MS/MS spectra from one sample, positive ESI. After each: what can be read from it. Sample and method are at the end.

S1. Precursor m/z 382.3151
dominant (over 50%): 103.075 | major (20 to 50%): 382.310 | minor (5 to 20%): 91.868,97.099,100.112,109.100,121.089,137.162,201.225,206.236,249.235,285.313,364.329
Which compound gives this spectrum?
Low-mass fragments fit 103.075 C5H11O2+, 100.112 C6H14N+. No confident formula. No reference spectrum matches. Retention 1310 s.

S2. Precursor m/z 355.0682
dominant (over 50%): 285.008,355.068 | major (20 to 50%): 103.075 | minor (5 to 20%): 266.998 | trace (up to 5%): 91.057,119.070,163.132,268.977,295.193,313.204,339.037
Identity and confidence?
Likely siloxane background ion. Confidence 0.95. Retention 1346 s.

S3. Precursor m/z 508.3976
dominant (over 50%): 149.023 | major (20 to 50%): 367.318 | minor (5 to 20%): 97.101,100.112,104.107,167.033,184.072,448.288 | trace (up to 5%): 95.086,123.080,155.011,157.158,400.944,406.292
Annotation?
Low-mass fragments fit 104.107 C5H14NO+, 100.112 C6H14N+, 97.101 C7H13+. Commonly read as 104.107 (choline), though other structures fit. No confident formula. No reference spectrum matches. Retention 1361 s.

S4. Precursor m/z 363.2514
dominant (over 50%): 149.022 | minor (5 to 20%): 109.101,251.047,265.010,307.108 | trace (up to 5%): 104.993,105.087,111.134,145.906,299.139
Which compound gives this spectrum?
Low-mass fragments fit 109.101 C8H13+. Tentative formulas, best first: C22H35O4+ (40% of fragment height). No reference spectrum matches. Retention 1364 s.

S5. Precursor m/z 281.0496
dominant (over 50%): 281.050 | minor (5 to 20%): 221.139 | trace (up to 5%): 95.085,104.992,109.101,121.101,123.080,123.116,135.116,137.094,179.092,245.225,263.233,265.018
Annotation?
Low-mass fragments fit 95.085 C7H11+. No confident formula. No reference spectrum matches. Retention 1368 s.

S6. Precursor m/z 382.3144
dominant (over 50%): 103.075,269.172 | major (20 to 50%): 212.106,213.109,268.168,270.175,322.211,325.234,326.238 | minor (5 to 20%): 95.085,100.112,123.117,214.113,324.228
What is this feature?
Low-mass fragments fit 123.117 C9H15+, 103.075 C5H11O2+, 100.112 C6H14N+, 95.085 C7H11+. No confident formula. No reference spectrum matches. Retention 1376 s.

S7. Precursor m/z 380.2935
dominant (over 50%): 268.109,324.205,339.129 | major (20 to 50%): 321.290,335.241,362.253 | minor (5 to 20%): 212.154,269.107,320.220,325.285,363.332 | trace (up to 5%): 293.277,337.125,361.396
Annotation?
Ion formula C26H38NO+; adduct and structure open. A better scan would help confirm this. Some main peaks are unassigned, so the spectrum may be mixed. Retention 1391 s.

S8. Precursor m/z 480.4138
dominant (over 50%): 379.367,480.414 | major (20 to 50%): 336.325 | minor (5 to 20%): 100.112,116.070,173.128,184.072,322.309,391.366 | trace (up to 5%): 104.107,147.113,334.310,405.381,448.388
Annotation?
Tentative formulas, best first: C28H54N3O3+ (90% of fragment height). The first would be C28H53N3O3 as [M+H]+. Under C28H54N3O3+: fragments: 448.388 C27H50N3O2+, 391.366 C25H47N2O+, 379.367 C24H47N2O+, 336.325 C22H42NO+, 322.309 C21H40NO+, 173.128 C8H17N2O2+, 116.070 C5H10NO2+, 100.112 C6H14N+. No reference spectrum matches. Retention 1399 s.

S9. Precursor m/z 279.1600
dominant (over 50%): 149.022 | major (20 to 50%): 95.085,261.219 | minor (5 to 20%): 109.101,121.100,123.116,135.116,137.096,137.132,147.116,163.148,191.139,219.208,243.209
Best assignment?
Low-mass fragments fit 163.148 C12H19+, 147.116 C11H15+, 137.132 C10H17+, 137.096 C9H13O+, 135.116 C10H15+, 123.116 C9H15+, 121.100 C9H13+, 109.101 C8H13+, 95.085 C7H11+. No confident formula. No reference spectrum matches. Retention 1404 s.

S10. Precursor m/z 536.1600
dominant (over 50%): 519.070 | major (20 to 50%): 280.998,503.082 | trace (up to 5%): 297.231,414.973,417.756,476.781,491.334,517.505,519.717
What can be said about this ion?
Likely siloxane background ion. A better scan would help confirm this. Confidence 0.93. Retention 1437 s.

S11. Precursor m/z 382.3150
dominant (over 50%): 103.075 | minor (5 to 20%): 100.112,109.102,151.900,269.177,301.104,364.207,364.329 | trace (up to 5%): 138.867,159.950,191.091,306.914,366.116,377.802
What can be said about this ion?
Low-mass fragments fit 103.075 C5H11O2+, 100.112 C6H14N+. No confident formula. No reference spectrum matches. Retention 1439 s.

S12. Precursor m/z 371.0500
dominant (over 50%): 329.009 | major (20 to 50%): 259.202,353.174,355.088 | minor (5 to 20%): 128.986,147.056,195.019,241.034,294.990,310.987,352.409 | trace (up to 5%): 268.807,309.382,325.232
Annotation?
Likely metal adduct ion. A better scan would help confirm this. Confidence 0.59. Retention 1477 s.

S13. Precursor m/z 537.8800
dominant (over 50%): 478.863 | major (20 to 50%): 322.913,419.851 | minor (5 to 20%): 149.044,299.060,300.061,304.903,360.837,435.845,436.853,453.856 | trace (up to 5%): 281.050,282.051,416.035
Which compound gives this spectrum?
Likely inorganic or metal-containing ion. Confidence 0.80. Retention 1479 s.

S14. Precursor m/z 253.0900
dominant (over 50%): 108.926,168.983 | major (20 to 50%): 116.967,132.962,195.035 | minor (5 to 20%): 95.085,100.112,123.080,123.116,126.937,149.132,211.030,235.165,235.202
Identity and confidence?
Low-mass fragments fit 149.132 C11H17+, 123.116 C9H15+, 95.085 C7H11+. No confident formula. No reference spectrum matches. Retention 1504 s.

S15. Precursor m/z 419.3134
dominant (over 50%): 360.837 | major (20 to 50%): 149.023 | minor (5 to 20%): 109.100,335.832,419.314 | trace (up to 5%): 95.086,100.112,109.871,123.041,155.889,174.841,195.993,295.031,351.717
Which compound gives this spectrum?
Ion C26H43O4+, likely [M+H]+ of C26H42O4; structure open. Some main peaks are unassigned, so the spectrum may be mixed. Retention 1507 s.

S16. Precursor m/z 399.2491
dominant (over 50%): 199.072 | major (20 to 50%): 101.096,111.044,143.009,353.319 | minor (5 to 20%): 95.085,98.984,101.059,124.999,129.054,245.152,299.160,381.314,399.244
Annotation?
Likely Tri(butoxyethyl)phosphate, CCCCOCCOP(=O)(OCCOCCCC)OCCOCCCC or a close isomer (C18H39O7P, [M+H]+). Class: Organic phosphoric acids and derivatives. Confidence 0.87. Retention 1516 s.
Peak formulas, by exact mass: 299.160 C12H28O6P+; 199.072 C6H16O5P+; 143.009 C2H8O5P+; 129.054 C6H9O3+; 124.999 C2H6O4P+; 111.044 C6H7O2+; 101.096 C6H13O+; 101.059 C5H9O2+; 98.984 H4O4P+; 95.085 C7H11+
Possible structures for C18H39O7P [M+H]+ (probability): Tri(butoxyethyl)phosphate, CCCCOCCOP(=O)(OCCOCCCC)OCCOCCCC: 44%; not listed: 56%

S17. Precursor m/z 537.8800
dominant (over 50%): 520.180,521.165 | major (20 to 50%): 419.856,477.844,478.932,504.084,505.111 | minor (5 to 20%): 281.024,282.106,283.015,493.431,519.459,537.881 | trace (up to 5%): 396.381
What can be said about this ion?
Likely inorganic or metal-containing ion. A better scan would help confirm this. Confidence 0.77. Retention 1543 s.

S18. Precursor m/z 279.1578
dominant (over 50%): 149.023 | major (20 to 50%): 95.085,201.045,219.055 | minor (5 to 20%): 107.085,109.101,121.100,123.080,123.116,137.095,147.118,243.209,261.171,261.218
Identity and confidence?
Ion C16H23O4+, likely [M+H]+ of C16H22O4; structure open. Class: Benzene and substituted derivatives. Confidence 0.98. Retention 1552 s.
Peak formulas, by exact mass: 149.023 C8H5O3+; 137.095 C9H13O+; 123.116 C9H15+; 123.080 C8H11O+; 121.100 C9H13+; 109.101 C8H13+; 107.085 C8H11+; 95.085 C7H11+
Possible structures for C16H22O4 [M+H]+ (probability): Dibutyl phthalate, CCCCOC(=O)c1ccccc1C(=O)OCCCC: 30%; Diisobutyl phthalate, CC(C)COC(=O)c1ccccc1C(=O)OCC(C)C: 7%; not listed: 63%

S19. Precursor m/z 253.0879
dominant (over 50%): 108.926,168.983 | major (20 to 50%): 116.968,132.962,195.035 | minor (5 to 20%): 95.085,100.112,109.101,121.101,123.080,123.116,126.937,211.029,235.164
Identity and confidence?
Low-mass fragments fit 123.116 C9H15+, 121.101 C9H13+, 109.101 C8H13+, 95.085 C7H11+. No confident formula. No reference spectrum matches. Retention 1566 s.

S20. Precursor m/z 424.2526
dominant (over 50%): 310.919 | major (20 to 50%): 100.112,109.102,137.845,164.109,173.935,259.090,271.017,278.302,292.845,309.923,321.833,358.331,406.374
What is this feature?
Best ion formula, uncertain: C20H42NO4S2+. Another ion of the same compound would help confirm this. Retention 1569 s.

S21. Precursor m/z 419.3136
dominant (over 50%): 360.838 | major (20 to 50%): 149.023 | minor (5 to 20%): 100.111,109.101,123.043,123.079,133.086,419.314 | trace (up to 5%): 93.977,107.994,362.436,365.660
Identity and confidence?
Ion C26H43O4+, likely [M+H]+ of C26H42O4; structure open. Some main peaks are unassigned, so the spectrum may be mixed. Retention 1571 s.

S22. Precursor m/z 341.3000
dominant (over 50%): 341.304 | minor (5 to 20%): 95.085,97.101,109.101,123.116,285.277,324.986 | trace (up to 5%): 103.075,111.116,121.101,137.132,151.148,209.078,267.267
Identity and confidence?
Low-mass fragments fit 151.148 C11H19+, 137.132 C10H17+, 123.116 C9H15+, 121.101 C9H13+, 111.116 C8H15+, 109.101 C8H13+, 97.101 C7H13+, 95.085 C7H11+. No confident formula. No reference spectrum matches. Retention 1579 s.

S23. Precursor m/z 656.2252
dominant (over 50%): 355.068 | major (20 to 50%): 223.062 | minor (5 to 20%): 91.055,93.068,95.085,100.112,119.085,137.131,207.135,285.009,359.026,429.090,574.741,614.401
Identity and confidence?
Likely siloxane background ion. Confidence 0.95. Retention 1582 s.

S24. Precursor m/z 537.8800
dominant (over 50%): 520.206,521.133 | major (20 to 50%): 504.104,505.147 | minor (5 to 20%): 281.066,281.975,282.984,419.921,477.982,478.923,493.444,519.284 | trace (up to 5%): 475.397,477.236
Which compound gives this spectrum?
Likely inorganic or metal-containing ion. A better scan would help confirm this. Confidence 0.77. Retention 1607 s.

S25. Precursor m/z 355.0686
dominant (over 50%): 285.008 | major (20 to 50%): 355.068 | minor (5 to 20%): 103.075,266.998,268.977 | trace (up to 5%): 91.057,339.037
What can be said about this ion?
Likely siloxane background ion. Confidence 0.95. Retention 1610 s.

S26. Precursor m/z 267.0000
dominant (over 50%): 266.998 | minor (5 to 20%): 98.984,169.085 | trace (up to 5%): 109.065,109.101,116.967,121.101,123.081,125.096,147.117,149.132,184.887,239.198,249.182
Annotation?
No confident formula. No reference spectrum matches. Retention 1617 s.

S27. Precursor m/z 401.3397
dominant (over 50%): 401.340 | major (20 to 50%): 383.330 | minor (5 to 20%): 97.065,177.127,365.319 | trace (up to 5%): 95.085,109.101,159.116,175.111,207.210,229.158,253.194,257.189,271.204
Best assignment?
Likely 7-alpha-hydroxy-4-cholesten-3-one, CC(C)CCCC(C)C1CCC2C3C(O)CC4=CC(=O)CCC4(C)C3CCC12C or a close isomer (C27H44O2, [M+H]+). Class: Steroids and steroid derivatives. Confidence 0.78. Retention 1633 s.
Peak formulas, by exact mass: 401.340 C27H45O2+ precursor; 383.330 C27H43O+ (loss of H2O); 365.319 C27H41+ (loss of 2 H2O); 271.204 C19H27O+; 257.189 C18H25O+; 229.158 C16H21O+; 207.210 C15H27+; 177.127 C12H17O+; 175.111 C12H15O+; 159.116 C12H15+; 109.101 C8H13+; 97.065 C6H9O+; 95.085 C7H11+
Possible structures for C27H44O2 [M+H]+ (probability): 7-alpha-hydroxy-4-cholesten-3-one, CC(C)CCCC(C)C1CCC2C3C(O)CC4=CC(=O)CCC4(C)C3CCC12C: 31%; CC(C)CCCC(C)C1CC(O)C2C3CC=C4CC(=O)CCC4(C)C3CCC12C: 7%; CC(C)CCCC(C)C1CCC2C3CCC4=CC(=O)CCC4(C)C3C(O)CC12C: 5%; CC(C)CCCC(C)C1CCC2C3CC(O)C4=CC(=O)CCC4(C)C3CCC12C: 5%; alfacalcidol, C=C1C(=CC=C2CCCC3(C)C2CCC3C(C)CCCC(C)C)CC(O)CC1O: 4%; not listed: 48%

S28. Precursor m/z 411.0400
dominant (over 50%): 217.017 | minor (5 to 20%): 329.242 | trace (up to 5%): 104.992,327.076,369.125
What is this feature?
Likely inorganic or metal-containing ion. A better scan would help confirm this. Confidence 0.78. Retention 1634 s.

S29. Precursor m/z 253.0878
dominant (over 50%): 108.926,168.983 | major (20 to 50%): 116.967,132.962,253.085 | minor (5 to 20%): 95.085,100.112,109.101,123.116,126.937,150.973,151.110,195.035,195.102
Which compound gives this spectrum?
Low-mass fragments fit 123.116 C9H15+, 109.101 C8H13+, 95.085 C7H11+. No confident formula. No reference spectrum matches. Retention 1637 s.

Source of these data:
Species: Mus musculus
Instrument: LTQ Orbitrap Velos
Sample: time: 1 days; material: lung; method: lipidomics LC-MS/MS positive mode, LTQ Orbitrap Velos
Dataset: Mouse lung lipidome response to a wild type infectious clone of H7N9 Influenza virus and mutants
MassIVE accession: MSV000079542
